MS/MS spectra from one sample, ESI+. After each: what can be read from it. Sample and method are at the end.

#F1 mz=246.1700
  (74.0972; 7)
  (85.0291; 10) "C4H5O2+"
  (85.0653; 24) "C5H9O+"
  (91.8886; 8)
  (93.0706; 7) "C7H9+"
  (99.0444; 8) "C5H7O2+"
  (109.0652; 7) "C7H9O+"
  (121.1016; 12) "C9H13+"
  (123.0810; 8) "C8H11O+"
  (124.0874; 22)
  (125.0600; 12) "C7H9O2+"
  (139.1120; 8) "C9H15O+"
  (146.0602; 7)
  (165.0910; 34) "C10H13O2+ (loss of C2H11NO2)"
  (167.1070; 40) "C10H15O2+ (loss of C2H9NO2)"
  (183.1016; 100) "C10H15O3+ (loss of C2H9NO)"
  (184.1053; 18)
  (185.1176; 8) "C10H17O3+ (loss of C2H7NO)"
  (188.0711; 9)
  (206.9172; 10)
  (224.9278; 25)
  (246.1703; 9) "C12H24NO4+ (precursor)"
What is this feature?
Likely formula C12H20O4 ([M+NH4]+, ion C12H24NO4+). Estimated probability 0.82. It comes off at 1.6 min.

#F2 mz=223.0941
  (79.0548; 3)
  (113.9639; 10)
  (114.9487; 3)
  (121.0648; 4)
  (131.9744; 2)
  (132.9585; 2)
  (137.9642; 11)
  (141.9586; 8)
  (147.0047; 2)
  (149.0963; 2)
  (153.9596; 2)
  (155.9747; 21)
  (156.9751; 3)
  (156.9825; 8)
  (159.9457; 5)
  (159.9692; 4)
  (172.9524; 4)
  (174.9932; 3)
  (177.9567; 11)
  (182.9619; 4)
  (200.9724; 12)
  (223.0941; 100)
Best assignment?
Ion formula C10H16NaO4+; adduct and structure open. This ion alone may not settle the call. It comes off at 1.8 min.

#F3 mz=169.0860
  (79.0548; 18) "C6H7+ (loss of C3H6O3)"
  (81.0705; 31) "C6H9+ (loss of C3H4O3)"
  (88.9530; 11)
  (93.0704; 12) "C7H9+ (loss of C2H4O3)"
  (95.0496; 12) "C6H7O+ (loss of C3H6O2)"
  (95.0860; 56) "C7H11+ (loss of C2H2O3)"
  (97.0653; 15) "C6H9O+ (loss of C3H4O2)"
  (100.1124; 12)
  (105.0703; 22) "C8H9+ (loss of CH2O2 + H2O)"
  (107.0861; 13) "C8H11+ (loss of CH2O3)"
  (109.0651; 31) "C7H9O+ (loss of C2H4O2)"
  (111.0444; 18) "C6H7O2+ (loss of C3H6O)"
  (123.0807; 100) "C8H11O+ (loss of CH2O2)"
  (124.0839; 14)
  (125.0600; 14) "C7H9O2+ (loss of C2H4O)"
  (125.1075; 14)
  (128.0195; 45)
  (128.9712; 17)
  (146.0299; 22)
  (146.9816; 15)
  (151.0755; 20) "C9H11O2+ (loss of H2O)"
  (169.0860; 18) "C9H13O3+ (precursor)"
Annotation?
Likely formula C9H12O3 ([M+H]+, ion C9H13O3+). Estimated probability 0.88. It comes off at 1.7 min.

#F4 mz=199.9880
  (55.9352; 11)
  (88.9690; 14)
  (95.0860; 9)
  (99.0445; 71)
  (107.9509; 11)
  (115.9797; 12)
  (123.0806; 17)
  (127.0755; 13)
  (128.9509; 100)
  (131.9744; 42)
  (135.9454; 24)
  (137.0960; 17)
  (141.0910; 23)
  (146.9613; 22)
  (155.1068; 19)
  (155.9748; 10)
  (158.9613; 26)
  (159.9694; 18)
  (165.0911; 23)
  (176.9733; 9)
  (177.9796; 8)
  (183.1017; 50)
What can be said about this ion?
Probably not a sample metabolite as such: iron adduct ion, FeC5H8N2O3+. Estimated probability 0.96. It comes off at 1.7 min.

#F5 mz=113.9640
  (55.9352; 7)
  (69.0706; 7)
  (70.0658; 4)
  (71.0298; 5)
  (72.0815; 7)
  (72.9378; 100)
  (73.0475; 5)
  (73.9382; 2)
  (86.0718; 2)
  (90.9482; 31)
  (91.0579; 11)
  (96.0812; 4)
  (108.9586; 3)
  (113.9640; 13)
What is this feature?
Probably not a sample metabolite as such: iron adduct ion, FeC2H4NO+. Estimated probability 0.97. It comes off at 1.6 min.

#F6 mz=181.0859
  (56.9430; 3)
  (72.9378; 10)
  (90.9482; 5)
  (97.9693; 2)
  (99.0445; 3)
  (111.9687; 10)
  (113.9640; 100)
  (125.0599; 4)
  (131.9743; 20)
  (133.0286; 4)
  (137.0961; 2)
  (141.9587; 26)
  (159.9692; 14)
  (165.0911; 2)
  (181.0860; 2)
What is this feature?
Tentative composition C10H13O3+. Some main peaks are unassigned, so the spectrum may be mixed. It comes off at 1.6 min.

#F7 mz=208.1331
  (84.9603; 5)
  (105.0338; 9) "C7H5O+ benzoyl"
  (149.0598; 100) "C9H9O2+ (loss of C3H9N)"
  (149.0962; 4) "C10H13O+ (loss of C2H5NO)"
  (150.0632; 15)
  (151.0754; 2)
  (184.9695; 4)
  (204.9685; 2)
  (208.1333; 13) "C12H18NO2+ (precursor)"
Identity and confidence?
[M]+ of C12H18NO2, probably Benzoylcholine, C[N+](C)(C)CCOC(=O)c1ccccc1. Likely class: Benzene and substituted derivatives. Estimated probability 0.83. It comes off at 1.6 min.
Chance of each structure for C12H18NO2 [M]+: Benzoylcholine, C[N+](C)(C)CCOC(=O)c1ccccc1 (0.83); none of these (0.17)

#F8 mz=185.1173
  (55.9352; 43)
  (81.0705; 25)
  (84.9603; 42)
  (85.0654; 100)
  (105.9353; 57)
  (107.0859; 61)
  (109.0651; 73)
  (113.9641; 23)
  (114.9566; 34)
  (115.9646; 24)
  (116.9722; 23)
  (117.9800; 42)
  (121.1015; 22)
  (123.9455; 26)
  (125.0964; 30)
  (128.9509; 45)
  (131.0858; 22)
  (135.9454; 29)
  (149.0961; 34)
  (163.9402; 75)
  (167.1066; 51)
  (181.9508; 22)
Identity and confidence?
Likely formula C10H16O3 ([M+H]+, ion C10H17O3+). Some main peaks are unassigned, so the spectrum may be mixed. It comes off at 1.5 min.

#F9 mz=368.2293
  (72.0814; 11) "C4H10N+"
  (72.0847; 4)
  (110.0716; 100) "C5H8N3+"
  (156.0767; 14) "C6H10N3O2+"
  (164.1183; 15) "C9H14N3+"
  (166.0611; 65) "C7H8N3O2+"
  (167.0646; 6)
  (169.1528; 6)
  (173.1508; 5)
  (190.0697; 5)
  (209.1396; 18) "C10H17N4O+"
  (214.1992; 5)
  (220.1080; 40) "C11H14N3O2+"
  (223.1551; 7) "C11H19N4O+"
  (237.1347; 77) "C11H17N4O2+"
  (238.1379; 11)
  (251.1502; 15) "C12H19N4O2+"
  (269.1609; 43) "C12H21N4O3+ (loss of C5H9NO)"
  (270.1650; 7)
  (279.2391; 5)
  (328.2297; 5)
  (368.2295; 16) "C17H30N5O4+ (precursor)"
Best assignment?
Tentatively CC(C)CC(NC(=O)C(Cc1cnc[nH]1)NC(=O)C(N)C(C)C)C(=O)O or a related isomer (C17H29N5O4, [M+H]+). Likely class: Polypeptides. Estimated probability 0.52. It comes off at 1.4 min.
Chance of each structure for C17H29N5O4 [M+H]+: CCC(C)C(NC(=O)C(Cc1cnc[nH]1)NC(=O)C(N)C(C)C)C(=O)O (0.12); CC(C)CC(NC(=O)C(Cc1cnc[nH]1)NC(=O)C(N)C(C)C)C(=O)O (0.12); none of these (0.76)

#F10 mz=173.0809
  (67.0550; 10) "C5H7+"
  (81.0705; 50) "C6H9+ (loss of C2H4O4)"
  (93.0703; 9) "C7H9+ (loss of CH4O4)"
  (95.0497; 9) "C6H7O+ (loss of C2H6O3)"
  (97.0653; 7) "C6H9O+ (loss of C2H4O3)"
  (100.1126; 11)
  (109.0651; 70) "C7H9O+ (loss of CH2O2 + H2O)"
  (111.0444; 27) "C6H7O2+ (loss of C2H6O2)"
  (127.0755; 26) "C7H11O2+ (loss of CH2O2)"
  (128.1435; 9)
  (130.9666; 13)
  (131.9299; 9)
  (132.0040; 7)
  (137.0598; 100) "C8H9O2+ (loss of 2 H2O)"
  (138.0632; 8)
  (148.9769; 12)
  (149.9405; 19)
  (149.9612; 12)
  (150.0142; 12)
  (155.0704; 20) "C8H11O3+ (loss of H2O)"
  (155.1067; 7)
  (173.0810; 7) "C8H13O4+ (precursor)"
What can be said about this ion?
Likely formula C8H12O4 ([M+H]+, ion C8H13O4+). Estimated probability 0.81. It comes off at 1.4 min.

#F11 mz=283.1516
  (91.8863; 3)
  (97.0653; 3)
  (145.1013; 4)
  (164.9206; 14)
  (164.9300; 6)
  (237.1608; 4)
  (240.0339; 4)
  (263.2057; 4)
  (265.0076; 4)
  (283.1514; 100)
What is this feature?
Low-mass fragments fit 145.1013 C11H13+, 97.0653 C6H9O+. No formula scored well. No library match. It comes off at 1.5 min.

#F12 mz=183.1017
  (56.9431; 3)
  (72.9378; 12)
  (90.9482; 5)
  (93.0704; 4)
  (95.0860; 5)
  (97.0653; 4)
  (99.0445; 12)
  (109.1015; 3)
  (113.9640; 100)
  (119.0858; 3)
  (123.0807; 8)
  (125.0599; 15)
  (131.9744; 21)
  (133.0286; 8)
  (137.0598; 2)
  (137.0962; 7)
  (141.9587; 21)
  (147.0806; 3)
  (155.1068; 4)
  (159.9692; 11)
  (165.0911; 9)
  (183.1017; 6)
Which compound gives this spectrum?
Ion formula C10H15O3+; adduct and structure open. Possibly formed in the source. Some main peaks are unassigned, so the spectrum may be mixed. It comes off at 1.6 min.

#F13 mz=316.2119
  (56.0538; 4)
  (57.0708; 5) "C4H9+"
  (63.0854; 4)
  (74.0974; 15) "C4H12N+"
  (84.0814; 8) "C5H10N+"
  (85.0655; 11) "C5H9O+"
  (87.0448; 22) "C4H7O2+"
  (102.0919; 9) "C5H12NO+"
  (109.1133; 5)
  (159.0657; 18) "C7H11O4+"
  (176.0921; 20) "C7H14NO4+"
  (216.1231; 100) "C10H18NO4+"
  (217.1268; 8)
  (224.9715; 6)
  (254.7206; 5)
  (260.1506; 5) "C12H22NO5+ (loss of C4H8)"
  (272.9669; 5)
  (316.2115; 93) "C16H30NO5+ (precursor)"
Best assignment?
Likely formula C16H29NO5 ([M+H]+, ion C16H30NO5+). Estimated probability 0.71. It comes off at 1.5 min.
Chance of each structure for C16H29NO5 [M+H]+: COC(=O)CCC(=O)OCCN1C(C)(C)CC(O)CC1(C)C (0.21); CC1(C)CC(O)CC(C)(C)N1CCOC(=O)CCCC(=O)O (in silico) (0.06); C=C(CC(=O)OC)OOCCN1C(C)(C)CC(O)CC1(C)C (0.05); COC(=O)CCC(=O)OCCN1C(C)(C)CCC(O)C1(C)C (0.04); none of these (0.64)

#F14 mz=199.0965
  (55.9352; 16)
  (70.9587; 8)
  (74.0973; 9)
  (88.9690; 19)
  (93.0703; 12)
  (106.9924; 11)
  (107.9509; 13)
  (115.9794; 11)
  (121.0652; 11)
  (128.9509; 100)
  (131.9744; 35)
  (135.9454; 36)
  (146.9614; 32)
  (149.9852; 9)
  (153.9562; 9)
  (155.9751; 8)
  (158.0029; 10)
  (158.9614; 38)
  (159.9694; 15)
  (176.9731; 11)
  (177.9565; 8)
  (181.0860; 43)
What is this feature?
Ion formula C10H15O4+; adduct and structure open. This scan alone may not settle the call. Some main peaks are unassigned, so the spectrum may be mixed. It comes off at 1.5 min.

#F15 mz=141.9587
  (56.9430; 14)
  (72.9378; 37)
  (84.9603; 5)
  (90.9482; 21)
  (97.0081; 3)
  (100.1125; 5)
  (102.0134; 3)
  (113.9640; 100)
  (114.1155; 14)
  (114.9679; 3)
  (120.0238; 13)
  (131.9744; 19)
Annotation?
Reads as inorganic or metal-containing ion. Estimated probability 0.80. It comes off at 1.7 min.

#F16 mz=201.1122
  (71.0499; 8) "C4H7O+"
  (81.0704; 11) "C6H9+"
  (95.0860; 18) "C7H11+"
  (97.0653; 11) "C6H9O+"
  (99.0445; 100) "C5H7O2+"
  (109.1015; 8) "C8H13+ (loss of C2H4O4)"
  (115.9797; 12)
  (119.0857; 9) "C9H11+ (loss of CH6O4)"
  (123.0806; 22) "C8H11O+ (loss of C2H6O3)"
  (125.0599; 15) "C7H9O2+ (loss of C3H8O2)"
  (127.0755; 21) "C7H11O2+ (loss of C3H6O2)"
  (128.1436; 8)
  (128.9509; 8)
  (131.9743; 43)
  (132.9696; 19)
  (137.0962; 25) "C9H13O+ (loss of CH2O2 + H2O)"
  (141.0909; 19) "C8H13O2+ (loss of C2H4O2)"
  (155.1067; 28) "C9H15O2+ (loss of CH2O2)"
  (155.9747; 11)
  (159.9693; 10)
  (165.0911; 32) "C10H13O2+ (loss of 2 H2O)"
  (183.1016; 53) "C10H15O3+ (loss of H2O)"
Identity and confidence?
Likely formula C10H16O4 ([M+H]+, ion C10H17O4+). Estimated probability 0.87. It comes off at 1.7 min.
Chance of each structure for C10H16O4 [M+H]+: 6,9-dioxo-decanoic acid, CC(=O)CCC(=O)CCCCC(=O)O (0.31); none of these (0.69)

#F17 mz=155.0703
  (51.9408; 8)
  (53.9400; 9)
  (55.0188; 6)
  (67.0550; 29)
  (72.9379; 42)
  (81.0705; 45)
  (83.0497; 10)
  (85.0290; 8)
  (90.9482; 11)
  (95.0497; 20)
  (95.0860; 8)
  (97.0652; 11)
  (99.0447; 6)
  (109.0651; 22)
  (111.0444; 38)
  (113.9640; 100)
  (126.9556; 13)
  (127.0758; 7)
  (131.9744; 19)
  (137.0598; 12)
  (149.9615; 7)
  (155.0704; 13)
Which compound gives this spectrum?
Ion formula C8H11O3+; adduct and structure open. It comes off at 1.4 min.

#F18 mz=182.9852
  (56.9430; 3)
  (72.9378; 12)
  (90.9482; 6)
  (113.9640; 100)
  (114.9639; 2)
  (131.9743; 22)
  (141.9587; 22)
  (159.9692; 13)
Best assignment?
Reads as inorganic or metal-containing ion. Estimated probability 0.80. It comes off at 1.4 min.

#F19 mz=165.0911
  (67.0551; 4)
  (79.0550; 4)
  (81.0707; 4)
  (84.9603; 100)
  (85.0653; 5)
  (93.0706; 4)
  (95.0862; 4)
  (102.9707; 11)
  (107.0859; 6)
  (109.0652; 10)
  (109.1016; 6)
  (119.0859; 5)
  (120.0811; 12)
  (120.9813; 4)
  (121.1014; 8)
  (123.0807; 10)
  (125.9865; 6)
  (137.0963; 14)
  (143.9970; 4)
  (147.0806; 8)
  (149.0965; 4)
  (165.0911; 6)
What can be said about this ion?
Precursor loses CO to 137.0963, C2H2O to 123.0807. Low-mass fragments fit 147.0806 C10H11O+, 137.0963 C9H13O+, 123.0807 C8H11O+, 121.1014 C9H13+, 120.0811 C8H10N+, 119.0859 C9H11+, 109.1016 C8H13+, 109.0652 C7H9O+, 107.0859 C8H11+, 85.0653 C5H9O+. No formula scored well. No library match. It comes off at 1.6 min.

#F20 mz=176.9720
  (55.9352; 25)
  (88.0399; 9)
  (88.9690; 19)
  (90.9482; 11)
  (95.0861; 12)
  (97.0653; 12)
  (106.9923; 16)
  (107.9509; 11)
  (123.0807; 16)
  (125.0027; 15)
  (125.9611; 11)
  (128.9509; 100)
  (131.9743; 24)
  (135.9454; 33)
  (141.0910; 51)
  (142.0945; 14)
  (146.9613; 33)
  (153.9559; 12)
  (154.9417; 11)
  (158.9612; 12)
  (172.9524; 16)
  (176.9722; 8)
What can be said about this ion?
Probably not a sample metabolite as such: iron adduct ion, FeC3H7NO4+. Estimated probability 0.94. It comes off at 1.5 min.

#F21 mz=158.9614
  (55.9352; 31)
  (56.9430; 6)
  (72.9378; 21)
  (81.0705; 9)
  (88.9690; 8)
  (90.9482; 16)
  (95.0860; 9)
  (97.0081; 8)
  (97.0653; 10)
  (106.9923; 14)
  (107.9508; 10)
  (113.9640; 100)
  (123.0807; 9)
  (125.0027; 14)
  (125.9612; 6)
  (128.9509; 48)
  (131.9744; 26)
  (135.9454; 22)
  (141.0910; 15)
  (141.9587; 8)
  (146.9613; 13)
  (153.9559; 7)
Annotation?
Reads as inorganic or metal-containing ion. Estimated probability 0.80. It comes off at 1.5 min.

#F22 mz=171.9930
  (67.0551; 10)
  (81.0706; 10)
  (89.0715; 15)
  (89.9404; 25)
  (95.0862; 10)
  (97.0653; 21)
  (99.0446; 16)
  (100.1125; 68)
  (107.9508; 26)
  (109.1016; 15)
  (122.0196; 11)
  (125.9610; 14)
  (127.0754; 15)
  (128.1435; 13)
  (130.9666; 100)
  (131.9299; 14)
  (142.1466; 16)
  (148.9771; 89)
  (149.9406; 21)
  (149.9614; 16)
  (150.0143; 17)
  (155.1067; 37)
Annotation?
Reads as inorganic or metal-containing ion. Estimated probability 0.80. It comes off at 1.5 min.

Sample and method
Sample origin: Homo sapiens
MS platform: Q Exactive
Study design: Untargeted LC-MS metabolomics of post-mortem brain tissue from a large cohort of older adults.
Sample metadata: material: brain tissue
Title: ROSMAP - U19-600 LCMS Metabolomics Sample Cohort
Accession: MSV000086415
